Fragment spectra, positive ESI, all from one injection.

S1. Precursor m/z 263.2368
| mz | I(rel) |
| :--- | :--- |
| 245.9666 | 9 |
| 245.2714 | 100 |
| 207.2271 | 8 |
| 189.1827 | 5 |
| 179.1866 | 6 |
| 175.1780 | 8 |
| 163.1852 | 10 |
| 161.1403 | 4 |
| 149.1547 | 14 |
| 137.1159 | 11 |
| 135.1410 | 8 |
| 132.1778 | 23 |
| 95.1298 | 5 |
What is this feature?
Composition C18H31O+; not identified further. This scan alone may not settle the call. Much of the strong signal is not assigned to this ion. RT = 22.8 min

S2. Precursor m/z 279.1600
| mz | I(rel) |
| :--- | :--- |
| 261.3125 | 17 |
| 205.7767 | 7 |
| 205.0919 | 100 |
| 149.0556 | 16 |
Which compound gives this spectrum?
Composition C16H23O4+; not identified further. This scan alone may not settle the call. Much of the strong signal is not assigned to this ion. RT = 22.6 min

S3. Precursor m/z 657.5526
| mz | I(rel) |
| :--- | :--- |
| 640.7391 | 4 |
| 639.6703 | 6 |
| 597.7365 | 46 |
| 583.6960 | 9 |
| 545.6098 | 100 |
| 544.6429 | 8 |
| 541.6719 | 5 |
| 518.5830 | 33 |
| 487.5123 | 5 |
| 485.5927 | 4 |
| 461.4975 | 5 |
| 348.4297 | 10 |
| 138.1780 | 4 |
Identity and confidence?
Likely inorganic or metal-containing ion. This scan alone may not settle the call. Estimated probability 0.76. RT = 22.7 min

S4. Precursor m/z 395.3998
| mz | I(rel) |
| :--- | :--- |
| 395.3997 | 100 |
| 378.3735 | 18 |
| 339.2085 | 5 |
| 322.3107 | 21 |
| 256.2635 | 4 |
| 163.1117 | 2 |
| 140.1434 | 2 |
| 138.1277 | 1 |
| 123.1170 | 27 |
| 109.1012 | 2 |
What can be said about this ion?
Fragments: 378.3735 C25H48NO+, 322.3107 C21H40NO+, 256.2635 C16H34NO+, 123.1170 C9H15+. [M+H]+ of C25H50N2O; a weak lead is N-(2,2,6,6-tetramethylpiperidin-4-yl)hexadecanamide, CCCCCCCCCCCCCCCC(=O)NC1CC(C)(C)NC(C)(C)C1 or something close to it. Class: Fatty Acyls. Estimated probability 0.65. RT = 22.5 min.
Chance of each structure for C25H50N2O [M+H]+: 0.65 N-(2,2,6,6-tetramethylpiperidin-4-yl)hexadecanamide, CCCCCCCCCCCCCCCC(=O)NC1CC(C)(C)NC(C)(C)C1; 0.35 not listed

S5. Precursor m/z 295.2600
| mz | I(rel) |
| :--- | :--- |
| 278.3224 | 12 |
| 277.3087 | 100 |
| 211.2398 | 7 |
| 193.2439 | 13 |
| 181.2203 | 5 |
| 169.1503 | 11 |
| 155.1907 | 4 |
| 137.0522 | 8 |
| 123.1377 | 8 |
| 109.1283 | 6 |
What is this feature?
Best ion formula, uncertain: C19H35O2+. This scan alone may not settle the call. Much of the strong signal is not assigned to this ion. RT = 22.6 min

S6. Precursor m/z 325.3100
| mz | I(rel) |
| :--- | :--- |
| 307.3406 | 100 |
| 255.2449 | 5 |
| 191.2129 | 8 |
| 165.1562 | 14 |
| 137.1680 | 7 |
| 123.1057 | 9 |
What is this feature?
Composition C21H41O2+; not identified further. This scan alone may not settle the call. Much of the strong signal is not assigned to this ion. RT = 22.7 min

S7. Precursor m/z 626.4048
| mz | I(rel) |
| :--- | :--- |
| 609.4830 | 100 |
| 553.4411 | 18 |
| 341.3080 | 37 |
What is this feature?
Composition C37H56NO7+; not identified further. This scan alone may not settle the call. Much of the strong signal is not assigned to this ion. RT = 22.8 min

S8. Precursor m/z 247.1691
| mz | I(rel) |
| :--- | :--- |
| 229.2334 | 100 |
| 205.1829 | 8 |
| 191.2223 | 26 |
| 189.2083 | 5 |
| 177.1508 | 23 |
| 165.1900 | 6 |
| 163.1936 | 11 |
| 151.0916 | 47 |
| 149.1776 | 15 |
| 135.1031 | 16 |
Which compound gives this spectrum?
Composition C16H23O2+; not identified further. This scan alone may not settle the call. Much of the strong signal is not assigned to this ion. RT = 22.8 min

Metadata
Species: Homo sapiens
Acquired on: LTQ Orbitrap Velos
Study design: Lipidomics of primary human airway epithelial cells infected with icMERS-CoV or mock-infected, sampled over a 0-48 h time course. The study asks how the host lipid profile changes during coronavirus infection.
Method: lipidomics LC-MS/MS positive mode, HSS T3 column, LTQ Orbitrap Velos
Time: 12 h
Treatment: mock infection
Material: primary human airway epithelial cells
Title: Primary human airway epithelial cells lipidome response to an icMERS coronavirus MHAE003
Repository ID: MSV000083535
